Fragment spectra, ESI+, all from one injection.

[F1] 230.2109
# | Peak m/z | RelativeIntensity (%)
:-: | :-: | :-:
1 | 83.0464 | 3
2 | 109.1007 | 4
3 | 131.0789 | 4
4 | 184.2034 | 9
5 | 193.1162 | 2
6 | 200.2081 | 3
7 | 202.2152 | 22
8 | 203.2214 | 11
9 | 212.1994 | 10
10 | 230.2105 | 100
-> C13H28NO2+; most likely C13H27NO2 as [M+H]+. No structure assigned. A better scan would help confirm this. Confidence 0.87. Eluted at 308 s.
Peak assignments: 230.2105 = precursor; 212.1994 = C13H26NO+ (H2O lost); 202.2152 = C12H28NO+ (CO lost); 109.1007 = C8H13+ (C5H15NO2 lost)

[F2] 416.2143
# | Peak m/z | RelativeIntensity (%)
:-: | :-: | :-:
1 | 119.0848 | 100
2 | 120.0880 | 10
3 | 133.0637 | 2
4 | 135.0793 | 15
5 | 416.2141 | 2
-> By mass alone: 119.0848 C9H11+. Eluted at 312 s.

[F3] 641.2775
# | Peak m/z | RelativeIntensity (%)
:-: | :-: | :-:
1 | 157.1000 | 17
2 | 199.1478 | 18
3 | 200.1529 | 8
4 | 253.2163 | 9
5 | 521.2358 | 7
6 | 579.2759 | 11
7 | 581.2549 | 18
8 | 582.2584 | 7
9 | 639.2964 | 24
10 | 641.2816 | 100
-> Losses from the precursor: C2H4O2 to 581.2549. By mass alone: 157.1000 C12H13+. Eluted at 315 s.

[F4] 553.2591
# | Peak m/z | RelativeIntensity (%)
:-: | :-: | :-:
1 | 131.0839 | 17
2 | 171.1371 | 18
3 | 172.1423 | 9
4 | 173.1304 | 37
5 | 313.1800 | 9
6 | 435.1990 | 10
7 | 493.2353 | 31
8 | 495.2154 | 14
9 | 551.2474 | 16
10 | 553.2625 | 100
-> Tentative composition C26H42NaO11+. Confidence 0.53. Eluted at 307 s.
Peak assignments: 553.2625 = precursor; 495.2154 = C23H36NaO10+ (C3H6O lost); 493.2353 = C24H38NaO9+ (C2H4O2 lost); 171.1371 = C10H19O2+; 131.0839 = C10H11+

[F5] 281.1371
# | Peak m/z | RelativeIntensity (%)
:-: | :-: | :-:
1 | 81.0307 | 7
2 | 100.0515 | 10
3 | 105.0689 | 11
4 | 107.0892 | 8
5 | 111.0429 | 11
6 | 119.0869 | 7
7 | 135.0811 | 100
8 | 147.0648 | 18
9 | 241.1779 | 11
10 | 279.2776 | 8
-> Tentative composition C15H21O5+. Eluted at 310 s.

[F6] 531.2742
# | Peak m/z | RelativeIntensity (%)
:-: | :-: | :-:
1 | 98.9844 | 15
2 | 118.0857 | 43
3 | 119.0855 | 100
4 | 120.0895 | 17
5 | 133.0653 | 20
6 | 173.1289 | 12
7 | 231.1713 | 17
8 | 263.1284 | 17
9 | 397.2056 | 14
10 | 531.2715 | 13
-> By mass alone: 119.0855 C9H11+, 118.0857 C5H12NO2+. Eluted at 312 s.

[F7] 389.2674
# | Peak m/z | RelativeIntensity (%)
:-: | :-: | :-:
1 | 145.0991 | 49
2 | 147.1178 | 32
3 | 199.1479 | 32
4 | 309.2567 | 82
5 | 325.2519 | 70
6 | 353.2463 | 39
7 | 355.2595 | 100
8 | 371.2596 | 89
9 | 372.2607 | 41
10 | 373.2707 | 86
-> Composition C24H37O4+; not identified further. Eluted at 307 s.

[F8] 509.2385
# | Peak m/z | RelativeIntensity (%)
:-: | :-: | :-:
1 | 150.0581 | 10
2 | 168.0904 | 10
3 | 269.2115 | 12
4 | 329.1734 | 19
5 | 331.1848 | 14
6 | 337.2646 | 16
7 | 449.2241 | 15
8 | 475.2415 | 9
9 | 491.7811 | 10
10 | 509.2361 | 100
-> Tentative composition C24H38NaO10+. A better scan would help confirm this. Eluted at 320 s.

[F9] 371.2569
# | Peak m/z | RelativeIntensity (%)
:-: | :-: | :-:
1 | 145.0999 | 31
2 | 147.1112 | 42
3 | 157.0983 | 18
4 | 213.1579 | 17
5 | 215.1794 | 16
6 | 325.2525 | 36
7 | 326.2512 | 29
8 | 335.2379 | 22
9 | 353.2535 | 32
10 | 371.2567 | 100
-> Tentative composition C24H35O3+. Eluted at 307 s.

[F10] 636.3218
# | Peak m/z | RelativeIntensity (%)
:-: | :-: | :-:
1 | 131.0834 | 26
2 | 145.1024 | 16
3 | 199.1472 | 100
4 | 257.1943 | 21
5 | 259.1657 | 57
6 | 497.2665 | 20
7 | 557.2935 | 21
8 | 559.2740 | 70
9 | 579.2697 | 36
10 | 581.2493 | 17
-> Tentative composition C29H50NO14+. This ion alone may not settle the call. Confidence 0.65. Eluted at 316 s.
Peak assignments: 559.2740 = C27H43O12+ (C2H7NO2 lost); 557.2935 = C28H45O11+ (CH5NO3 lost); 199.1472 = C15H19+

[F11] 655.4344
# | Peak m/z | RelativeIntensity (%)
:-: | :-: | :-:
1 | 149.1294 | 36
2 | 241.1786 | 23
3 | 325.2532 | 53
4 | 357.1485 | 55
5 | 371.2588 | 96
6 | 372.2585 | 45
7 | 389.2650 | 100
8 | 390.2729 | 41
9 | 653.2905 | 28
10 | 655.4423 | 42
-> Unassigned. Eluted at 309 s.

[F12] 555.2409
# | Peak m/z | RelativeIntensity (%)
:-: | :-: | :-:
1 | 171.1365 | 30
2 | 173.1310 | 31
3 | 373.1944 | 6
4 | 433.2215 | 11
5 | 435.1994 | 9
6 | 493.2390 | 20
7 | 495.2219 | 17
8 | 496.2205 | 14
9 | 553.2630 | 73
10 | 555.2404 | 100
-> Tentative composition C25H40NaO12+. A better scan would help confirm this. Confidence 0.75. Eluted at 306 s.
Peak assignments: 555.2404 = precursor; 495.2219 = C25H35O10+ (H5NaO2 lost); 493.2390 = C24H38NaO9+ (CH2O3 lost); 433.2215 = C24H33O7+ (CH7NaO5 lost); 373.1944 = C20H30NaO5+ (C5H10O7 lost); 173.1310 = C13H17+; 171.1365 = C10H19O2+

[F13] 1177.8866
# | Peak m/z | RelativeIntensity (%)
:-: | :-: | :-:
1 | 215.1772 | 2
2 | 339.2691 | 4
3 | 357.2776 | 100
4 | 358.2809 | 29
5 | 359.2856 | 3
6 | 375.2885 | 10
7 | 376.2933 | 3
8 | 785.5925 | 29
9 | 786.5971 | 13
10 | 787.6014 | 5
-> Tentative composition C71H122N2O9P+. A better scan would help confirm this. Confidence 0.76. Eluted at 319 s.
Peak assignments: 357.2776 = C24H37O2+

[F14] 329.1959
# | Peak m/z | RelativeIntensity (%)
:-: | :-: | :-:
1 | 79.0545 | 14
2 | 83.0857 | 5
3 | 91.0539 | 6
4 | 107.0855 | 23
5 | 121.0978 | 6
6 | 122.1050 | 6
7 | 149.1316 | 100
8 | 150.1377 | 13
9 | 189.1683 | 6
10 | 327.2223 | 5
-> C17H29O6+; most likely C17H28O6 as [M+H]+. No structure assigned. Confidence 0.86. Eluted at 312 s.
Peak assignments: 149.1316 = C11H17+ (C6H12O6 lost); 107.0855 = C8H11+; 91.0539 = C7H7+; 83.0857 = C6H11+; 79.0545 = C6H7+

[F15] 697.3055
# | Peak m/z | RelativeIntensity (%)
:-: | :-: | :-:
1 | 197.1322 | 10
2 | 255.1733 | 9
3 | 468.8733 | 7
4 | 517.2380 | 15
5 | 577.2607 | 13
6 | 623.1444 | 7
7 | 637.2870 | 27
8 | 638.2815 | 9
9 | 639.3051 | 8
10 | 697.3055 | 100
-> Tentative composition C32H50NaO15+. A better scan would help confirm this. Confidence 0.74. Eluted at 313 s.
Peak assignments: 697.3055 = precursor; 637.2870 = C32H45O13+ (H5NaO2 lost); 517.2380 = C26H38NaO9+ (C6H12O6 lost); 255.1733 = C18H23O+; 197.1322 = C15H17+

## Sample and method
Organism: Homo sapiens
Acquired on: maXis impact HD
Study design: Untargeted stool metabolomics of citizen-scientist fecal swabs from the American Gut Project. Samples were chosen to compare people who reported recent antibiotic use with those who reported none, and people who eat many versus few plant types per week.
Material: stool (fecal swab)
Method: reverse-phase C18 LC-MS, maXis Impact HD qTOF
Extract: 90% ethanol-water
Title: American Gut Phase 1 - Metabolomics
